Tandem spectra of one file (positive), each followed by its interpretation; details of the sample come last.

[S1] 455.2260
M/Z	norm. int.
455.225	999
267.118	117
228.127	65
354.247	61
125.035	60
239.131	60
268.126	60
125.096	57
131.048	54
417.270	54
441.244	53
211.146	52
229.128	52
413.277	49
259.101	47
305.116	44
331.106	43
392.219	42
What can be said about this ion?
Best ion formula, uncertain: C21H36NaO9+. This ion alone may not settle the call. It comes off at 264 s.

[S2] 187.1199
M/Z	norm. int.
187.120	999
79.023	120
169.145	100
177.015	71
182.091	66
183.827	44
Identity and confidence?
Best ion formula, uncertain: C10H16N2Na+. This ion alone may not settle the call. It comes off at 259 s.

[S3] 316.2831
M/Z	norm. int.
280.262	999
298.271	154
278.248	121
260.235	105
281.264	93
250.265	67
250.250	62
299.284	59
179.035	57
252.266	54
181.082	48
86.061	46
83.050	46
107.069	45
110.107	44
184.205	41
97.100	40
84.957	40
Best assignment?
C18H38NO3+; most likely C18H37NO3 as [M+H]+. No structure assigned. It comes off at 294 s.
Fragment ions: 280.262 = C18H34NO+ | 184.205 = C12H26N+ | 107.069 = C4H11O3+ | 83.050 = C5H7O+

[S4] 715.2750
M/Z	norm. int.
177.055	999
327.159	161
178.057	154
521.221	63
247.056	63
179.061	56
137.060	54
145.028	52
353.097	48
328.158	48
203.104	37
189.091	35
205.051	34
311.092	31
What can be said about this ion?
Likely COc1cc(C=CC(=O)OCC(Cc2ccc(O)c(OC)c2)C(COC(=O)C=Cc2ccc(O)c(OC)c2)Cc2ccc(O)c(OC)c2)ccc1O (C40H42O12, [M+H]+). Class: Dibenzylbutane lignans. It comes off at 320 s.
Chance of each structure for C40H42O12 [M+H]+: COc1cc(C=CC(=O)OCC(Cc2ccc(O)c(OC)c2)C(COC(=O)C=Cc2ccc(O)c(OC)c2)Cc2ccc(O)c(OC)c2)ccc1O (0.72) | COc1ccc(C=CC(=O)OCC(Cc2ccc(O)c(OC)c2)C(COC(=O)C=Cc2ccc(O)c(OC)c2)Cc2ccc(O)c(OC)c2)cc1O (0.04) | not listed (0.24)
Fragment ions: 521.221 = C30H33O8+ | 327.159 = C20H23O4+ | 177.055 = C10H9O3+ feruloyl acylium | 145.028 = C9H5O2+ | 137.060 = C8H9O2+ (*Cc1ccc(O)c(OC)c1)

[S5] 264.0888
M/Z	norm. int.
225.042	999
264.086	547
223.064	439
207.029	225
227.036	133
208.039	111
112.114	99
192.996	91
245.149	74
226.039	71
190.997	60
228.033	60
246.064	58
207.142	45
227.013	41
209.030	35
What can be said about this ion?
Likely siloxane background ion. It comes off at 296 s.

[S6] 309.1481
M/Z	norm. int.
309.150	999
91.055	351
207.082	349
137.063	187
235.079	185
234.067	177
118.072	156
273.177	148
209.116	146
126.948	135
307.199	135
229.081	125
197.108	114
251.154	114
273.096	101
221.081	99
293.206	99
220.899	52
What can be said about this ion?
C20H21O3+; most likely C20H20O3 as [M+H]+. No structure assigned. It comes off at 294 s.

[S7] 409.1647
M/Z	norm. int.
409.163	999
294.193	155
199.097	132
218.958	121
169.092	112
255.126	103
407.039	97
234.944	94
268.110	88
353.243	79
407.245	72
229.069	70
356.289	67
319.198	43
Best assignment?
Best ion formula, uncertain: C22H26NaO6+. This ion alone may not settle the call. It comes off at 319 s.

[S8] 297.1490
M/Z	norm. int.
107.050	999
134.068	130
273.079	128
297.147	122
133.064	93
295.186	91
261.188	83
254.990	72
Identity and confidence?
C19H21O3+; most likely C19H20O3 as [M+H]+. No structure assigned. It comes off at 271 s.
Chance of each structure for C19H20O3 [M+H]+: Platyphyllenone, O=C(C=CCCc1ccc(O)cc1)CCc1ccc(O)cc1 (0.49) | not listed (0.51)
Fragment ions: 297.147 = C19H21O3+ (precursor) | 133.064 = C9H9O+ | 107.050 = C7H7O+

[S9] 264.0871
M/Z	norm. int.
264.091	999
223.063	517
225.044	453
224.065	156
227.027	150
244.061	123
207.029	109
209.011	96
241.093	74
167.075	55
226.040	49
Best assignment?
Likely siloxane background ion. It comes off at 295 s.

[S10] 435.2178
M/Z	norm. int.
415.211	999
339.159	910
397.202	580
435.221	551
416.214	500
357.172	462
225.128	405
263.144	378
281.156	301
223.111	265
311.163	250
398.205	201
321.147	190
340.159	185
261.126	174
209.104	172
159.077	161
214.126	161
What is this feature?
[M+H]+ of C24H31FO6; best candidate, uncertain: Triamcinolone acetonide, CC1(C)OC2CC3C4CCC5=CC(=O)C=CC5(C)C4(F)C(O)CC3(C)C2(C(=O)CO)O1. Class: Steroids and steroid derivatives. It comes off at 258 s.
Chance of each structure for C24H31FO6 [M+H]+: Triamcinolone acetonide, CC1(C)OC2CC3C4CCC5=CC(=O)C=CC5(C)C4(F)C(O)CC3(C)C2(C(=O)CO)O1 (0.68) | not listed (0.32)
Fragment ions: 435.221 = C24H32FO6+ (precursor) | 415.211 = C24H31O6+ | 357.172 = C18H26FO6+ | 281.156 = C16H22FO3+ | 263.144 = C16H20FO2+

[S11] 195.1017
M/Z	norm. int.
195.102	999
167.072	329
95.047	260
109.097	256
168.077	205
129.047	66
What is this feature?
C11H15O3+; most likely C11H14O3 as [M+H]+. No structure assigned. It comes off at 313 s.

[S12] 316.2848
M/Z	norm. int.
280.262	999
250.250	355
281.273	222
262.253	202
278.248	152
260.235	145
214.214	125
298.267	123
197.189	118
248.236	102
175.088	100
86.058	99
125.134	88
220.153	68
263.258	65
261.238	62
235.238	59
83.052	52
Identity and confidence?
C18H38NO3+; most likely C18H37NO3 as [M+H]+. No structure assigned. This scan alone may not settle the call. It comes off at 295 s.
Fragment ions: 280.262 = C18H34NO+ | 262.253 = C18H32N+ | 248.236 = C17H30N+ | 197.189 = C13H25O+

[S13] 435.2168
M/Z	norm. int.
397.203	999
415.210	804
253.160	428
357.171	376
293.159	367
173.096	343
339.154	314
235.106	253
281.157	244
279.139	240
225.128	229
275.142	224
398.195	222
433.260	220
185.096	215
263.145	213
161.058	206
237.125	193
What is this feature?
[M+H]+ of C24H31FO6; best candidate, uncertain: Triamcinolone acetonide, CC1(C)OC2CC3C4CCC5=CC(=O)C=CC5(C)C4(F)C(O)CC3(C)C2(C(=O)CO)O1. Class: Steroids and steroid derivatives. It comes off at 259 s.
Chance of each structure for C24H31FO6 [M+H]+: Triamcinolone acetonide, CC1(C)OC2CC3C4CCC5=CC(=O)C=CC5(C)C4(F)C(O)CC3(C)C2(C(=O)CO)O1 (0.59) | CC1(C)OC2CC3C4CCC56C=CC(=O)C5C6(C)C4(F)C(O)CC3(C)C2(C(=O)CO)O1 (0.04) | CC1(C)OC2CC3C4CC(F)C5CC(=O)C=CC5(C)C45OC5CC3(C)C2(C(=O)CO)O1 (in silico) (0.03) | not listed (0.34)
Fragment ions: 415.210 = C24H31O6+ | 357.171 = C18H26FO6+ | 279.139 = C16H20FO3+ | 263.145 = C16H20FO2+ | 173.096 = C12H13O+ | 161.058 = C10H9O2+

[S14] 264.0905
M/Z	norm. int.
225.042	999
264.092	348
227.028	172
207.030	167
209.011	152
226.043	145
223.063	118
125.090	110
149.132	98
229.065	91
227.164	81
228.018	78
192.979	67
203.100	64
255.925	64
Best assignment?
Likely siloxane background ion. It comes off at 297 s.

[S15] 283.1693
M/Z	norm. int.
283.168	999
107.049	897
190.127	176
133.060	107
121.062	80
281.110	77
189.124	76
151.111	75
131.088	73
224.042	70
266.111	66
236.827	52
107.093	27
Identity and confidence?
C19H23O2+; most likely C19H22O2 as [M+H]+. No structure assigned. This scan alone may not settle the call. It comes off at 268 s.
Fragment ions: 283.168 = C19H23O2+ (precursor) | 151.111 = C10H15O+ | 107.049 = C7H7O+

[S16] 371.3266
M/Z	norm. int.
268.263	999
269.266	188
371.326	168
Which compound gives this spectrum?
Best ion formula, uncertain: C21H43N2O3+. It comes off at 317 s.
Fragment ions: 371.326 = C21H43N2O3+ (precursor) | 268.263 = C17H34NO+

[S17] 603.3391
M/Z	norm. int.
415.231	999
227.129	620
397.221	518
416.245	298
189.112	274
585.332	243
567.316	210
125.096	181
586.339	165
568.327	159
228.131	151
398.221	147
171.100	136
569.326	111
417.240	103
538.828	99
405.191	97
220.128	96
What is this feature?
Best ion formula, uncertain: C30H51O12+. It comes off at 318 s.
Fragment ions: 586.339 = C30H50O11+• | 568.327 = C30H48O10+• | 567.316 = C30H47O10+ | 415.231 = C21H35O8+ | 397.221 = C21H33O7+ | 227.129 = C12H19O4+ | 189.112 = C9H17O4+ | 125.096 = C8H13O+

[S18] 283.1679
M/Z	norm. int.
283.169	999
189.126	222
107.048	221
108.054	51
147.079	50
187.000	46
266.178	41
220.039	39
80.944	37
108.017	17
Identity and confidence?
Ion formula C19H23O2+; adduct and structure open. This scan alone may not settle the call. It comes off at 268 s.
Fragment ions: 283.169 = C19H23O2+ (precursor) | 189.126 = C13H17O+ | 107.048 = C7H7O+

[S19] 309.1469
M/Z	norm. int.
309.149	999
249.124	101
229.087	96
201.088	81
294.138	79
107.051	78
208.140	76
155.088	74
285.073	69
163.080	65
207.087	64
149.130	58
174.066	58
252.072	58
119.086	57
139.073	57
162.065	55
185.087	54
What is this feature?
Best ion formula, uncertain: C20H21O3+. This scan alone may not settle the call. It comes off at 293 s.

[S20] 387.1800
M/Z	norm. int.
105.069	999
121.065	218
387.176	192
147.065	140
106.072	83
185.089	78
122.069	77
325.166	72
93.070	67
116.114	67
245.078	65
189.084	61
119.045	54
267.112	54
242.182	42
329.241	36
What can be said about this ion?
C22H27O6+; most likely C22H26O6 as [M+H]+. No structure assigned. This scan alone may not settle the call. It comes off at 289 s.
Chance of each structure for C22H26O6 [M+H]+: Cc1ccc(C2OC3COC(c4ccc(C)cc4)OC3C(C(O)CO)O2)cc1 (0.42) | Cc1ccccc1C1OC2COC(c3ccccc3C)OC2C(C(O)CO)O1 (0.06) | Cc1ccc(C2OCC(C3OC(c4ccc(C)cc4)OC3C(O)CO)O2)cc1 (0.03) | Cc1ccc(C2OCC(C(O)C(O)C3COC(c4ccc(C)cc4)O3)O2)cc1 (0.03) | not listed (0.46)
Fragment ions: 387.176 = C22H27O6+ (precursor) | 147.065 = C6H11O4+ | 121.065 = C8H9O+ | 105.069 = C8H9+ | 93.070 = C7H9+

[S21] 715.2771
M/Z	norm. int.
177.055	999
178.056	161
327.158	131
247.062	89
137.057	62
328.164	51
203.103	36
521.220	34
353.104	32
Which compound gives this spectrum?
Likely COc1cc(C=CC(=O)OCC(Cc2ccc(O)c(OC)c2)C(COC(=O)C=Cc2ccc(O)c(OC)c2)Cc2ccc(O)c(OC)c2)ccc1O (C40H42O12, [M+H]+). Class: Dibenzylbutane lignans. It comes off at 320 s.
Chance of each structure for C40H42O12 [M+H]+: COc1cc(C=CC(=O)OCC(Cc2ccc(O)c(OC)c2)C(COC(=O)C=Cc2ccc(O)c(OC)c2)Cc2ccc(O)c(OC)c2)ccc1O (0.72) | COc1ccc(C=CC(=O)OCC(Cc2ccc(O)c(OC)c2)C(COC(=O)C=Cc2ccc(O)c(OC)c2)Cc2ccc(O)c(OC)c2)cc1O (0.04) | not listed (0.24)
Fragment ions: 327.158 = C20H23O4+ | 247.062 = C13H11O5+ | 177.055 = C10H9O3+ feruloyl acylium

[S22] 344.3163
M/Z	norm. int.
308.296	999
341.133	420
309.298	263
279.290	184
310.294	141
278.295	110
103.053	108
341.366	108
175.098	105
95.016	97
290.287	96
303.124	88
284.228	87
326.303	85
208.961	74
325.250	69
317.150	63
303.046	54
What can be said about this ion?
C20H42NO3+; most likely C20H41NO3 as [M+H]+. No structure assigned. It comes off at 324 s.
Fragment ions: 326.303 = C20H40NO2+ | 308.296 = C20H38NO+ | 103.053 = C8H7+

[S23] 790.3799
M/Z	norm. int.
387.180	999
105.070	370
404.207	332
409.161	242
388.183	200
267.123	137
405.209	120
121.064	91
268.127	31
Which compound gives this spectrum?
Best ion formula, uncertain: C44H56NO12+. This ion alone may not settle the call. It comes off at 290 s.
Fragment ions: 404.207 = C22H30NO6+ | 387.180 = C22H27O6+ | 267.123 = C14H19O5+ | 121.064 = C8H9O+ | 105.070 = C8H9+

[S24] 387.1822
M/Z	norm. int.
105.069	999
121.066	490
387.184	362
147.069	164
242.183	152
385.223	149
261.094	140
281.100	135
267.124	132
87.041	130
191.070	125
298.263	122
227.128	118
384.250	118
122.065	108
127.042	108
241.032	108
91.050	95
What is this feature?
Best ion formula, uncertain: C22H27O6+. This scan alone may not settle the call. It comes off at 288 s.

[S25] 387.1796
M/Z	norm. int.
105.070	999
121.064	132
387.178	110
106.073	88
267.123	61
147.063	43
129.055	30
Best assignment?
[M+H]+ of C22H26O6; best candidate, uncertain: Cc1ccc(C2OC3COC(c4ccc(C)cc4)OC3C(C(O)CO)O2)cc1. It comes off at 289 s.
Chance of each structure for C22H26O6 [M+H]+: Cc1ccc(C2OC3COC(c4ccc(C)cc4)OC3C(C(O)CO)O2)cc1 (0.51) | Cc1ccc(C2OCC(C3OC(c4ccc(C)cc4)OC3C(O)CO)O2)cc1 (0.05) | Cc1ccc(C2OCC(C(O)C(O)C3COC(c4ccc(C)cc4)O3)O2)cc1 (0.04) | not listed (0.40)
Fragment ions: 387.178 = C22H27O6+ (precursor) | 267.123 = C14H19O5+ | 121.064 = C8H9O+ | 105.070 = C8H9+

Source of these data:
Organism or sample type: Homo sapiens
Acquired on: maXis
Preparation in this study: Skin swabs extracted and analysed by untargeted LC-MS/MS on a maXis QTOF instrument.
Clinical group: psoriasis
Material: skin swab
Project: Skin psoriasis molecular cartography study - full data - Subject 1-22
Tags: Skin, Psoriasis
MassIVE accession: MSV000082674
